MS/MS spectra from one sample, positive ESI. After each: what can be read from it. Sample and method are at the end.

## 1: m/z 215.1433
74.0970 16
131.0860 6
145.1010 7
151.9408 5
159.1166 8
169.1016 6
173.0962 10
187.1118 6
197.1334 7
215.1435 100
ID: The ion is C15H19O+. Estimated probability 1.00. tR 9.9 min.
Peak assignments: 131.0860 C10H11+ loss of C5H8O; 145.1010 C11H13+ loss of C4H6O; 159.1166 C12H15+ loss of C3H4O; 169.1016 C13H13+ loss of C2H6O; 173.0962 C12H13O+ loss of C3H6; 187.1118 C13H15O+ loss of C2H4; 197.1334 C15H17+ loss of H2O; 215.1435 C15H19O+ (precursor)

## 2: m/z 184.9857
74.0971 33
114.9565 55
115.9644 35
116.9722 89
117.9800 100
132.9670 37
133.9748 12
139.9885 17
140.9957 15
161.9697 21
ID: Likely inorganic or metal-containing ion. Estimated probability 0.80. tR 9.8 min.

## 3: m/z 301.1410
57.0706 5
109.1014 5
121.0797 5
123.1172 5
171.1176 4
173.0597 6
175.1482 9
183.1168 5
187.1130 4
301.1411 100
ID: Best ion formula, uncertain: C16H22NaO4+. Estimated probability 0.66. tR 10.2 min.
Peak assignments: 57.0706 C4H9+; 109.1014 C8H13+ loss of C8H9NaO4; 123.1172 C9H15+ loss of C7H7NaO4; 171.1176 C13H15+ loss of C3H7NaO4; 173.0597 C11H9O2+ loss of C5H13NaO2; 175.1482 C13H19+ loss of C3H3NaO4; 183.1168 C14H15+ loss of C2H7NaO4; 187.1130 C13H15O+ loss of C3H7NaO3; 301.1411 C16H22NaO4+ (precursor)

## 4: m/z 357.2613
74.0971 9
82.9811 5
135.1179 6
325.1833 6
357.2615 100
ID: The ion is C18H38NaO5+. This ion alone may not settle the call. tR 9.8 min.

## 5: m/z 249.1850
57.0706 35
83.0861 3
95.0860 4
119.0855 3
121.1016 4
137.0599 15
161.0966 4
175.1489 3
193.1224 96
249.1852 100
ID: Likely 3',5'-Bis(tert-butyl)-4'-hydroxyacetophenone, CC(=O)c1cc(C(C)(C)C)c(O)c(C(C)(C)C)c1 (C16H24O2, [M+H]+). Estimated probability 0.74. tR 10.0 min.
Chance of each structure for C16H24O2 [M+H]+: 0.74 3',5'-Bis(tert-butyl)-4'-hydroxyacetophenone, CC(=O)c1cc(C(C)(C)C)c(O)c(C(C)(C)C)c1; 0.03 1-(3,5-ditert-butyl-2-hydroxyphenyl)ethanone, CC(=O)c1cc(C(C)(C)C)cc(C(C)(C)C)c1O; 0.03 7-tert-butyl-2,2,8-trimethyl-3,4-dihydrochromen-6-ol, Cc1c2c(cc(O)c1C(C)(C)C)CCC(C)(C)O2; 0.20 something else
Peak assignments: 57.0706 C4H9+ (*C(C)(C)C); 121.1016 C9H13+ loss of C7H12O2; 137.0599 C8H9O2+ loss of C8H16; 161.0966 C11H13O+ loss of C5H12O; 193.1224 C12H17O2+ (*c1cc(C(C)=O)cc(C(C)(C)C)c1O); 249.1852 C16H25O2+ (precursor)

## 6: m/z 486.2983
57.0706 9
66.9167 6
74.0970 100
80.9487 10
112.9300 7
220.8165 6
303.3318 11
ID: Small ions: 74.0970 C4H12N+. Tentative formulas, best first: C25H45NO6P+ 0.11. tR 10.1 min.

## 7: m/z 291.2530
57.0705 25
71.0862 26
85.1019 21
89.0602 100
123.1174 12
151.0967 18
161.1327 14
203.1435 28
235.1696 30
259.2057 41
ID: [M+H]+ of C16H34O4; a weak lead is 2-[2-(2-decoxyethoxy)ethoxy]ethanol, CCCCCCCCCCOCCOCCOCCO or something close to it. Estimated probability 0.51. tR 9.9 min.
Chance of each structure for C16H34O4 [M+H]+: 0.41 2-[2-(2-decoxyethoxy)ethoxy]ethanol, CCCCCCCCCCOCCOCCOCCO; 0.03 2-[2-[2-(8-methylnonoxy)ethoxy]ethoxy]ethanol, CC(C)CCCCCCCOCCOCCOCCO; 0.56 something else
Peak assignments: 57.0705 C4H9+; 71.0862 C5H11+; 85.1019 C6H13+; 123.1174 C9H15+ loss of C7H20O4; 151.0967 C6H15O4+ loss of C10H20

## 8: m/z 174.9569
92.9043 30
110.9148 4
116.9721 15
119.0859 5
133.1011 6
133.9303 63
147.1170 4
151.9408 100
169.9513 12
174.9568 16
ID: Likely inorganic or metal-containing ion. Estimated probability 0.80. tR 10.1 min.

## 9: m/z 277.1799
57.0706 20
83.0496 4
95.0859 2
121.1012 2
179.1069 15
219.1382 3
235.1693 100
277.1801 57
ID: [M+H]+ of C17H24O3; a weak lead is (2,6-ditert-butyl-4-formylphenyl) acetate, CC(=O)Oc1c(C(C)(C)C)cc(C=O)cc1C(C)(C)C or something close to it. Estimated probability 0.50. tR 10.1 min.
Chance of each structure for C17H24O3 [M+H]+: 0.37 (2,6-ditert-butyl-4-formylphenyl) acetate, CC(=O)Oc1c(C(C)(C)C)cc(C=O)cc1C(C)(C)C; 0.05 (2,4-ditert-butyl-6-formylphenyl) acetate, CC(=O)Oc1c(C=O)cc(C(C)(C)C)cc1C(C)(C)C; 0.03 (3,6-ditert-butyl-2-formylphenyl) acetate, CC(=O)Oc1c(C(C)(C)C)ccc(C(C)(C)C)c1C=O; 0.03 CC(=O)OC=C1C=C(C(C)(C)C)C(=O)C(C(C)(C)C)=C1; 0.52 something else
Peak assignments: 57.0706 C4H9+; 179.1069 C11H15O2+ loss of C6H10O; 235.1693 C15H23O2+ loss of C2H2O; 277.1801 C17H25O3+ (precursor)

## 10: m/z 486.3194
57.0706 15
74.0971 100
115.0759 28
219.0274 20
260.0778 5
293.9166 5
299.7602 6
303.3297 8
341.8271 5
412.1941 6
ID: Small ions: 115.0759 C6H11O2+, 74.0971 C4H12N+. Tentative formulas, best first: C22H49NO8P+ 0.34. tR 9.8 min.

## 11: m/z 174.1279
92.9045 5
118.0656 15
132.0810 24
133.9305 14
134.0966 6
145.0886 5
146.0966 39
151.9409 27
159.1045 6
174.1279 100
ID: Likely 2,2,4-Trimethyl-1,2-dihydroquinoline, CC1=CC(C)(C)Nc2ccccc21 (C12H15N, [M+H]+). Estimated probability 0.78. tR 9.9 min.
Chance of each structure for C12H15N [M+H]+: 0.78 2,2,4-Trimethyl-1,2-dihydroquinoline, CC1=CC(C)(C)Nc2ccccc21; 0.22 something else
Peak assignments: 118.0656 C8H8N+ loss of C4H8; 132.0810 C9H10N+ loss of C3H6; 134.0966 C9H12N+ loss of C3H4; 145.0886 C10H11N+•; 146.0966 C10H12N+ loss of C2H4; 159.1045 C11H13N+•; 174.1279 C12H16N+ (precursor)

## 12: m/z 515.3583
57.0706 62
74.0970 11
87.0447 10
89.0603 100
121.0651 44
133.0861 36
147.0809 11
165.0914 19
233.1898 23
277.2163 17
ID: Likely CC(C)(C)CC(C)(C)c1ccc(OCCOCCOCCOCCOCCOCCOCCO)cc1 (C28H50O8, [M+H]+). Estimated probability 0.72. tR 10.0 min.
Chance of each structure for C28H50O8 [M+H]+: 0.72 CC(C)(C)CC(C)(C)c1ccc(OCCOCCOCCOCCOCCOCCOCCO)cc1; 0.28 something else
Peak assignments: 57.0706 C4H9+ (*C(C)(C)C); 87.0447 C4H7O2+; 121.0651 C8H9O+; 147.0809 C10H11O+; 165.0914 C10H13O2+; 233.1898 C16H25O+ (*CCOc1ccc(C(C)(C)CC(C)(C)C)cc1); 277.2163 C18H29O2+ (*CCOCCOc1ccc(C(C)(C)CC(C)(C)C)cc1)

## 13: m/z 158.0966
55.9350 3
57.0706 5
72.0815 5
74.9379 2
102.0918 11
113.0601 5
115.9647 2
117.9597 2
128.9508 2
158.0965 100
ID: Best ion formula, uncertain: C11H12N+. May be an in-source fragment. tR 9.9 min.

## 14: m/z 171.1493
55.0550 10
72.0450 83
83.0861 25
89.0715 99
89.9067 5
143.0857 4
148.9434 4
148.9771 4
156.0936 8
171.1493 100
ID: Ion C9H19N2O+, likely [M+H]+ of C9H18N2O; structure open. Estimated probability 0.89. tR 10.1 min.
Chance of each structure for C9H18N2O [M+H]+: 0.14 3-Cyclohexyl-1,1-dimethylurea, CN(C)C(=O)NC1CCCCC1; 0.86 something else
Peak assignments: 55.0550 C4H7+ loss of C5H12N2O; 72.0450 C3H6NO+ loss of C6H13N; 83.0861 C6H11+ loss of C3H8N2O; 89.0715 C3H9N2O+ loss of C6H10; 171.1493 C9H19N2O+ (precursor)

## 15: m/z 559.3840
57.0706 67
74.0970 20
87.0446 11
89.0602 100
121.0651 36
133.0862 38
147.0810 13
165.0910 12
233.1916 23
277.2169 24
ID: [M+H]+ of C30H54O9; best candidate, uncertain: Anapoe-X-114, CC(C)(C)CC(C)(C)c1ccc(OCCOCCOCCOCCOCCOCCOCCOCCO)cc1. Estimated probability 0.69. tR 10.0 min.
Chance of each structure for C30H54O9 [M+H]+: 0.69 Anapoe-X-114, CC(C)(C)CC(C)(C)c1ccc(OCCOCCOCCOCCOCCOCCOCCOCCO)cc1; 0.31 something else
Peak assignments: 57.0706 C4H9+; 87.0446 C4H7O2+; 89.0602 C4H9O2+; 121.0651 C8H9O+; 133.0862 C6H13O3+; 147.0810 C10H11O+; 165.0910 C10H13O2+; 233.1916 C16H25O+; 277.2169 C18H29O2+

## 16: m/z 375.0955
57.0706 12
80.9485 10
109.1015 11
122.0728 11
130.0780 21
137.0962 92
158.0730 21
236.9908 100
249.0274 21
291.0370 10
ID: Small ions: 137.0962 C9H13O+, 109.1015 C8H13+. tR 10.0 min.

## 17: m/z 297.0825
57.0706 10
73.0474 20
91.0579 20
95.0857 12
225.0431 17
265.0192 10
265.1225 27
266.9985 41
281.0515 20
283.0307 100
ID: Small ions: 95.0857 C7H11+. tR 10.2 min.

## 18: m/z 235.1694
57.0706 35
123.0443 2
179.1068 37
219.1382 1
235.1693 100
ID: Likely 3,5-Ditert-butyl-4-hydroxybenzaldehyde, CC(C)(C)c1cc(C=O)cc(C(C)(C)C)c1O (C15H22O2, [M+H]+). Estimated probability 0.88. tR 10.0 min.
Chance of each structure for C15H22O2 [M+H]+: 0.88 3,5-Ditert-butyl-4-hydroxybenzaldehyde, CC(C)(C)c1cc(C=O)cc(C(C)(C)C)c1O; 0.06 3,5-Di-tert-butylsalicylaldehyde, CC(C)(C)c1cc(C=O)c(O)c(C(C)(C)C)c1; 0.06 something else
Peak assignments: 57.0706 C4H9+ (*C(C)(C)C); 123.0443 C7H7O2+ loss of C8H16; 179.1068 C11H15O2+ (*c1cc(C=O)cc(C(C)(C)C)c1O); 235.1693 C15H23O2+ (precursor)

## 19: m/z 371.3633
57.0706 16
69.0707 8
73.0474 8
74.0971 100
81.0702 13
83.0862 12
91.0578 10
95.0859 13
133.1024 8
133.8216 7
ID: Best ion formula, uncertain: C22H47N2O2+. Estimated probability 0.86. tR 10.1 min.
Peak assignments: 57.0706 C4H9+; 69.0707 C5H9+; 74.0971 C4H12N+; 81.0702 C6H9+; 83.0862 C6H11+; 95.0859 C7H11+; 133.1024 C10H13+

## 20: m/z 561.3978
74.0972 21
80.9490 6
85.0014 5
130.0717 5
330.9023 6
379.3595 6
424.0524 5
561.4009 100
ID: The ion is C28H58NaO9+. This ion alone may not settle the call. tR 10.2 min.

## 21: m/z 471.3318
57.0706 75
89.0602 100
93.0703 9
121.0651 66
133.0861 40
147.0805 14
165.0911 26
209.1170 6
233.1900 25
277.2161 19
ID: Likely CC(C)(C)CC(C)(C)c1ccc(OCCOCCOCCOCCOCCOCCO)cc1 (C26H46O7, [M+H]+). Estimated probability 0.77. tR 10.0 min.
Chance of each structure for C26H46O7 [M+H]+: 0.77 CC(C)(C)CC(C)(C)c1ccc(OCCOCCOCCOCCOCCOCCO)cc1; 0.23 something else
Peak assignments: 57.0706 C4H9+ (*C(C)(C)C); 93.0703 C7H9+; 121.0651 C8H9O+; 147.0805 C10H11O+; 165.0911 C10H13O2+; 209.1170 C12H17O3+; 233.1900 C16H25O+ (*CCOc1ccc(C(C)(C)CC(C)(C)C)cc1); 277.2161 C18H29O2+ (*CCOCCOc1ccc(C(C)(C)CC(C)(C)C)cc1)

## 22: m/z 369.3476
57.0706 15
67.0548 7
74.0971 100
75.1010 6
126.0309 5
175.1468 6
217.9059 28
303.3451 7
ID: Best ion formula, uncertain: C22H45N2O2+. Estimated probability 0.85. tR 9.9 min.
Peak assignments: 57.0706 C4H9+; 67.0548 C5H7+; 74.0971 C4H12N+

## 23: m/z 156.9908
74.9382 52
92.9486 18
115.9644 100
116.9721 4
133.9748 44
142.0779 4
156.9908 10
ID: Likely inorganic or metal-containing ion. Estimated probability 0.80. tR 10.0 min.

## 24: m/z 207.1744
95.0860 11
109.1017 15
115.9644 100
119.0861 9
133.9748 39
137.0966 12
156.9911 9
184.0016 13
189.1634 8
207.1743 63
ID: Ion C14H23O+, likely [M+H]+ of C14H22O; structure open. Some main peaks are unassigned, so the spectrum may be mixed. tR 10.1 min.

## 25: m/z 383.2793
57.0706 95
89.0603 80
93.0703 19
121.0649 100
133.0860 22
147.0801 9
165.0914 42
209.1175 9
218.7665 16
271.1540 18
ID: Likely Triton X-45(n=4), CC(C)(C)CC(C)(C)c1ccc(OCCOCCOCCOCCO)cc1 (C22H38O5, [M+H]+). Estimated probability 0.76. tR 10.1 min.
Chance of each structure for C22H38O5 [M+H]+: 0.76 Triton X-45(n=4), CC(C)(C)CC(C)(C)c1ccc(OCCOCCOCCOCCO)cc1; 0.24 something else
Peak assignments: 57.0706 C4H9+ (*C(C)(C)C); 93.0703 C7H9+; 121.0649 C8H9O+; 147.0801 C10H11O+; 165.0914 C10H13O2+; 209.1175 C12H17O3+ loss of C10H22O2; 271.1540 C14H23O5+ (*c1ccc(OCCOCCOCCOCCO)cc1)

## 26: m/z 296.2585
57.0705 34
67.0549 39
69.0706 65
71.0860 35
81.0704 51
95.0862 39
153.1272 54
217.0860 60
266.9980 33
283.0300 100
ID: Ion C18H34NO2+, likely [M+NH4]+ of C18H30O2; structure open. Estimated probability 0.77. tR 10.2 min.
Peak assignments: 57.0705 C4H9+; 67.0549 C5H7+; 69.0706 C5H9+; 71.0860 C5H11+; 81.0704 C6H9+; 95.0862 C7H11+; 153.1272 C10H17O+ loss of C8H17NO

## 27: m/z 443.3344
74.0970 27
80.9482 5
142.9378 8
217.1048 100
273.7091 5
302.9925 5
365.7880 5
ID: Small ions: 74.0970 C4H12N+. tR 10.3 min.

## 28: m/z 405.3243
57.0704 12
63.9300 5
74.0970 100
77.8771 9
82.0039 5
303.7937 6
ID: Small ions: 74.0970 C4H12N+, 57.0704 C4H9+. tR 10.2 min.

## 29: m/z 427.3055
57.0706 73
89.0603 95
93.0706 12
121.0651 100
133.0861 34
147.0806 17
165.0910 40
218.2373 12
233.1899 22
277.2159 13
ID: [M+H]+ of C24H42O6; best candidate, uncertain: CC(C)(C)CC(C)(C)c1ccc(OCCOCCOCCOCCOCCO)cc1. Estimated probability 0.69. tR 10.0 min.
Chance of each structure for C24H42O6 [M+H]+: 0.69 CC(C)(C)CC(C)(C)c1ccc(OCCOCCOCCOCCOCCO)cc1; 0.31 something else
Peak assignments: 57.0706 C4H9+; 93.0706 C7H9+; 121.0651 C8H9O+; 147.0806 C10H11O+; 165.0910 C10H13O2+; 233.1899 C16H25O+ loss of C8H18O5

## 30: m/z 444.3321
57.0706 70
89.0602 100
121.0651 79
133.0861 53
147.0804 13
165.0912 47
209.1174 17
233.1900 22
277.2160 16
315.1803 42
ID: Likely CC(C)(C)CC(C)(C)c1ccc(OCCOCCOCCOCCOCCO)cc1 (C24H42O6, [M+NH4]+). Estimated probability 0.77. tR 10.0 min.
Chance of each structure for C24H42O6 [M+NH4]+: 0.77 CC(C)(C)CC(C)(C)c1ccc(OCCOCCOCCOCCOCCO)cc1; 0.23 something else
Peak assignments: 57.0706 C4H9+ (*C(C)(C)C); 121.0651 C8H9O+; 147.0804 C10H11O+; 165.0912 C10H13O2+; 209.1174 C12H17O3+; 233.1900 C16H25O+ (*CCOc1ccc(C(C)(C)CC(C)(C)C)cc1); 315.1803 C16H27O6+ (*c1ccc(OCCOCCOCCOCCOCCO)cc1)

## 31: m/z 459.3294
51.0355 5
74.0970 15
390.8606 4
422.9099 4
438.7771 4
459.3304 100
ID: Best ion formula, uncertain: C23H48NaO7+. This ion alone may not settle the call. tR 10.1 min.

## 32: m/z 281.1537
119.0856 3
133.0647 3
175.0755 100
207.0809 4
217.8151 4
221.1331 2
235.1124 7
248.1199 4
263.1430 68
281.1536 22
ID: Ion C19H21O2+, likely [M+H]+ of C19H20O2; structure open. Estimated probability 0.84. tR 10.0 min.
Peak assignments: 175.0755 C11H11O2+ loss of C8H10; 235.1124 C17H15O+ loss of C2H6O; 263.1430 C19H19O+ loss of H2O; 281.1536 C19H21O2+ (precursor)

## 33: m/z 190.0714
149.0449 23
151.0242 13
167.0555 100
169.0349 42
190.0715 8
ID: Likely siloxane background ion. Estimated probability 0.95. tR 10.2 min.

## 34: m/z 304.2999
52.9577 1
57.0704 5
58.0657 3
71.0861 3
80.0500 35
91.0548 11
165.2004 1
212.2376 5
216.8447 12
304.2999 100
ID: [M]+ of C21H38N; a weak lead is Benzododecinium, CCCCCCCCCCCC[N+](C)(C)Cc1ccccc1 or something close to it. Estimated probability 0.68. tR 10.1 min.
Chance of each structure for C21H38N [M]+: 0.68 Benzododecinium, CCCCCCCCCCCC[N+](C)(C)Cc1ccccc1; 0.06 Cetylpyridinium, CCCCCCCCCCCCCCCC[n+]1ccccc1; 0.26 something else
Peak assignments: 57.0704 C4H9+; 58.0657 C3H8N+; 71.0861 C5H11+; 80.0500 C5H6N+; 91.0548 C7H7+; 212.2376 C14H30N+ loss of C7H8; 304.2999 C21H38N+ (precursor)

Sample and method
Source given for the study: environmental samples
Instrument: Q Exactive HF
Preparation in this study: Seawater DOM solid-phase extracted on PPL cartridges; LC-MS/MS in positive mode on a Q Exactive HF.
Material: seawater dissolved organic matter
Extract: PPL solid-phase extraction
Setting: ocean cast 12
Method: LC-MS/MS positive mode, Q Exactive HF
Title: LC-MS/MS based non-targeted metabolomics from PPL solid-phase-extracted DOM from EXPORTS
